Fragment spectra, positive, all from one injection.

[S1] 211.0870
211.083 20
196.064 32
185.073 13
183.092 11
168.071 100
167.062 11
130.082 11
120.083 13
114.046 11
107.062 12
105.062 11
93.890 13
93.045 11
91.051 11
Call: Ion C13H11N2O+, likely [M+H]+ of C13H10N2O; structure open. Much of the strong signal is not assigned to this ion. Eluted at 1.8 min.

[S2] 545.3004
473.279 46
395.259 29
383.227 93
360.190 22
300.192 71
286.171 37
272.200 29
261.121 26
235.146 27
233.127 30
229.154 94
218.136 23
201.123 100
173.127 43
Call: No annotation. Eluted at 4.5 min.

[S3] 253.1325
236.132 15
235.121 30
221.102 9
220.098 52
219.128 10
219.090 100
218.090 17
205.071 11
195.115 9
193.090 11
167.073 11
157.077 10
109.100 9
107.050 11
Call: Ion formula probably C16H17N2O+. Eluted at 5.1 min.
Assigned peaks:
  107.050 C7H7O+
  109.100 C8H13+
  157.077 C10H9N2+
  195.115 C15H15+
  219.090 C15H11N2+
  235.121 C16H15N2+

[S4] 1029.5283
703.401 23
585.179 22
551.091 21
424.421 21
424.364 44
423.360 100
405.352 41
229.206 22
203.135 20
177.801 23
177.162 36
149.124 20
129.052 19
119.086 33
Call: [M+H]+ of C51H80O21; a weak lead is 3-(4'O-Malonyl)Rha(1-2)Gal(1-2)GluA-Soyasaponenol B( NMR), CC1OC(OC2C(OC3C(OC4CCC5(C)C(CCC6(C)C5CC=C5C7CC(C)(C)CC(O)C7(C)CCC56C)C4(C)CO)OC(C(=O)O)C(O)C3O)OC(CO)C(O)C2O)C(O)C(O)C1OC(=O)CC(=O)O or something close to it. Eluted at 5.3 min.

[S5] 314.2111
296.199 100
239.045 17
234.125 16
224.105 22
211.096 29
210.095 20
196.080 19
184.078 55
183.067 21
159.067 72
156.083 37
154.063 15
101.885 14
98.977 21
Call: Ion C20H28NO2+, likely [M+H]+ of C20H27NO2; structure open. Much of the strong signal is not assigned to this ion. Eluted at 5.7 min.

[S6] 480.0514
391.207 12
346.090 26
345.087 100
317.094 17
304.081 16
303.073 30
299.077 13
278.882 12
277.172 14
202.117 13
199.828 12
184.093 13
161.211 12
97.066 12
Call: Fragments with one fitting formula: 97.066 C6H9O+. Eluted at 5.8 min.

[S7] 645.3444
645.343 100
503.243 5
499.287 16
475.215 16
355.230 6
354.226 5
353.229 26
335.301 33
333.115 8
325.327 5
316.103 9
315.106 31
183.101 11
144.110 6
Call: Ion formula probably C30H54NaO13+. Eluted at 6.3 min.
Assigned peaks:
  183.101 C10H15O3+
  355.230 C16H35O8+
  499.287 C24H44NaO9+
  645.343 C30H54NaO13+ precursor
Candidates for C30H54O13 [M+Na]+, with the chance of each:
  0.09 CCCCCCCC(CC(=O)O)OC(=O)CC(CCCCC)OC1OC(C)C(O)C(O)C1OC1OC(C)C(O)C(O)C1O
  0.09 CCCCCCC(CC(=O)O)OC(=O)CC(CCCCCC)OC1OC(C)C(O)C(O)C1OC1OC(C)C(O)C(O)C1O
  0.04 CCCCCCCC(CC(=O)OC(CCCCC)CC(=O)O)OC1OC(C)C(O)C(O)C1OC1OC(C)C(O)C(O)C1O
  0.78 something else

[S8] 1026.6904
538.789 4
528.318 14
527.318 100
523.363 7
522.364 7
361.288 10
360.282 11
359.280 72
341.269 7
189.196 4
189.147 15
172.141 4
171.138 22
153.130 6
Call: Ion formula probably C52H100NO18+. This ion alone may not settle the call. Eluted at 7.5 min.

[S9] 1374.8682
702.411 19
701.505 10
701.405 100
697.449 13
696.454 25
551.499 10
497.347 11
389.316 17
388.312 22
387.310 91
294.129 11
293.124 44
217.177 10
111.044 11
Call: Ion formula probably C68H128NO26+. This ion alone may not settle the call. Eluted at 7.6 min.

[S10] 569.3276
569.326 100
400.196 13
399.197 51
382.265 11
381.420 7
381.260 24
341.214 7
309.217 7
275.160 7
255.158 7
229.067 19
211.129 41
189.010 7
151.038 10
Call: Ion formula probably C28H50NaO10+. A better scan would help confirm this. Eluted at 7.8 min.
Assigned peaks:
  151.038 C8H7O3+
  211.129 C10H20NaO3+
  229.067 C8H14NaO6+
  255.158 C14H23O4+
  275.160 C15H24NaO3+
  341.214 C15H33O8+
  569.326 C28H50NaO10+ precursor

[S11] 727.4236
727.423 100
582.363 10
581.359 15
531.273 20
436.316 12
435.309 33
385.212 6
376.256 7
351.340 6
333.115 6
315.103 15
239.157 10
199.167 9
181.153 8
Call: Ion C36H64NaO13+, likely [M+Na]+ of C36H64O13; structure open. A better scan would help confirm this. Eluted at 8.0 min.
Assigned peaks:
  199.167 C12H23O2+
  531.273 C24H44NaO11+
  727.423 C36H64NaO13+ precursor

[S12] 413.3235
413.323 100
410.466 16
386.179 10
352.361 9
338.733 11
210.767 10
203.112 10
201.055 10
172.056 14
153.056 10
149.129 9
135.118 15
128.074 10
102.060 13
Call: Fragments with one fitting formula: 135.118 C10H15+. Eluted at 8.6 min.

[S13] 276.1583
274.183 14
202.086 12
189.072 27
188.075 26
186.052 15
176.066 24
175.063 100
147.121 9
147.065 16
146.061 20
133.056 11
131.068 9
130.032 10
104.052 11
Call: Ion formula probably C16H22NO3+. A better scan would help confirm this. Much of the strong signal is not assigned to this ion. Eluted at 8.7 min.

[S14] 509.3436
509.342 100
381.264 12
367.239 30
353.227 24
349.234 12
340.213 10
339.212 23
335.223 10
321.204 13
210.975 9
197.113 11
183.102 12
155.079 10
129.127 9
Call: Unknown. Eluted at 9.0 min.

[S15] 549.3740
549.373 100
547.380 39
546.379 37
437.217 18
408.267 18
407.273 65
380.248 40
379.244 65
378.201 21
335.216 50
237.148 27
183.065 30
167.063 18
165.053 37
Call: Not annotated. Eluted at 9.6 min.

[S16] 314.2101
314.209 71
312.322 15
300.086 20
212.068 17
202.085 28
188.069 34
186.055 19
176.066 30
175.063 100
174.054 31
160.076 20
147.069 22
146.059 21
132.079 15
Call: Ion C20H28NO2+, likely [M+H]+ of C20H27NO2; structure open. Eluted at 9.6 min.

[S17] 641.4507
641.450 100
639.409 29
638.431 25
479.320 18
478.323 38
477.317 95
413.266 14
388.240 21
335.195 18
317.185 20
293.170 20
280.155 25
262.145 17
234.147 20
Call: Ion formula probably C36H62N2NaO6+. This ion alone may not settle the call. Eluted at 9.8 min.
Assigned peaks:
  280.155 C15H22NO4+
  641.450 C36H62N2NaO6+ precursor

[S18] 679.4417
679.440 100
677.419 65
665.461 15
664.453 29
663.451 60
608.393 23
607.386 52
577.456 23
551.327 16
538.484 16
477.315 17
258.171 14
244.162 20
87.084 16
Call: No confident match or formula. Eluted at 10.0 min.

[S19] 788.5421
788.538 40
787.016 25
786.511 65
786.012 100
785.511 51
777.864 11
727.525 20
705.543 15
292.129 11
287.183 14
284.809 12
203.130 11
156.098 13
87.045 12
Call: Fragments with one fitting formula: 87.045 C4H7O2+. Eluted at 10.6 min.

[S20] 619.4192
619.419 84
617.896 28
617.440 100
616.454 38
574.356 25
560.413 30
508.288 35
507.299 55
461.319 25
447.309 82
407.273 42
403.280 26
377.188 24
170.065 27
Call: Precursor loses C2H7N to 574.356. Eluted at 10.6 min.

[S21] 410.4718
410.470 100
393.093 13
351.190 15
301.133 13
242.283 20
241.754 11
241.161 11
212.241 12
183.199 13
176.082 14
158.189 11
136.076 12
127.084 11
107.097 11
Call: Ion formula probably C28H60N+. Eluted at 10.7 min.

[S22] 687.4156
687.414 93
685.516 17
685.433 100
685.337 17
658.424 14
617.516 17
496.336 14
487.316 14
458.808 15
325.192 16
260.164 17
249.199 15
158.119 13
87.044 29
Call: Fragments with one fitting formula: 87.044 C4H7O2+. Eluted at 10.8 min.

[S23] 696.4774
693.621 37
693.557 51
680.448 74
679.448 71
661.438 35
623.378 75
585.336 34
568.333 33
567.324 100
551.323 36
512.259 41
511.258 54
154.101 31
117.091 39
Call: Precursor loses NH3 to 679.448, H2O + NH3 to 661.438. Eluted at 11.0 min.

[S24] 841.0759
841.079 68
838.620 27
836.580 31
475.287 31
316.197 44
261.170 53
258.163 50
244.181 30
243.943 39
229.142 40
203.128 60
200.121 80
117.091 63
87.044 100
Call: Fragments with one fitting formula: 117.091 C6H13O2+, 87.044 C4H7O2+. Eluted at 11.1 min.

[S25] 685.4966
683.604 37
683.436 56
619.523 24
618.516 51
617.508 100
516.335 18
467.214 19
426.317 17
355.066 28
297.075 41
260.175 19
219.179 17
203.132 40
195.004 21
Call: No annotation. Eluted at 11.1 min.

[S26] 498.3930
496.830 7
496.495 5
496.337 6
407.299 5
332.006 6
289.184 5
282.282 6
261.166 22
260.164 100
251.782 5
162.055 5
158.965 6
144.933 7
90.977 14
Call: Ion formula probably C32H52NO3+. Eluted at 11.6 min.
Assigned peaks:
  162.055 C9H8NO2+
  260.164 C16H22NO2+

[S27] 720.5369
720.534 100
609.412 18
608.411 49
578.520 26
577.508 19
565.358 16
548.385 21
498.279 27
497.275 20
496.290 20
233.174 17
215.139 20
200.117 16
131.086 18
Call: Fragments with one fitting formula: 131.086 C10H11+. Eluted at 12.2 min.

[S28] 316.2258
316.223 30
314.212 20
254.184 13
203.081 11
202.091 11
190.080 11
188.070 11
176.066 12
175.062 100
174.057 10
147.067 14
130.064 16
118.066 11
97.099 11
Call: Ion C20H30NO2+, likely [M+H]+ of C20H29NO2; structure open. Class: Quinolines and derivatives. Eluted at 12.5 min.
Assigned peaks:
  130.064 C9H8N+
  188.070 C11H10NO2+
  316.223 C20H30NO2+ precursor

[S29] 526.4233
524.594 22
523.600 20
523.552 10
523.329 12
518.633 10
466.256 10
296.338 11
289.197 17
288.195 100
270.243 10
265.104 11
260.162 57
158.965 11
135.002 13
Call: Ion formula probably C34H56NO3+. Eluted at 12.9 min.
Assigned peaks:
  260.162 C16H22NO2+
  270.243 C16H32NO2+
  288.195 C18H26NO2+

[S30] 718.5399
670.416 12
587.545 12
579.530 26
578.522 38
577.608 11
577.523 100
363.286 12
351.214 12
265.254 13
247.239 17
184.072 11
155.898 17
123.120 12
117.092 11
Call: Ion formula C39H77NO8P+; adduct and structure open. A better scan would help confirm this. Eluted at 13.1 min.

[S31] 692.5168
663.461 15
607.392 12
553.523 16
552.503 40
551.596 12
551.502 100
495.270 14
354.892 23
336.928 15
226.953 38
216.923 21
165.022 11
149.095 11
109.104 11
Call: Ion formula C37H75NO8P+; adduct and structure open. A better scan would help confirm this. Eluted at 13.2 min.

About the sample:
Source: Pseudomonas aeruginosa
MS platform: maXis
Preparation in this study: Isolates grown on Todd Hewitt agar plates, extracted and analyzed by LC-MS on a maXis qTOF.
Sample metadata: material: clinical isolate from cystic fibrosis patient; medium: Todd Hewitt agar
Data set: CF Strains Todd Hewitt Agar
Keywords: Cystic fibrosis, bacterial isolates
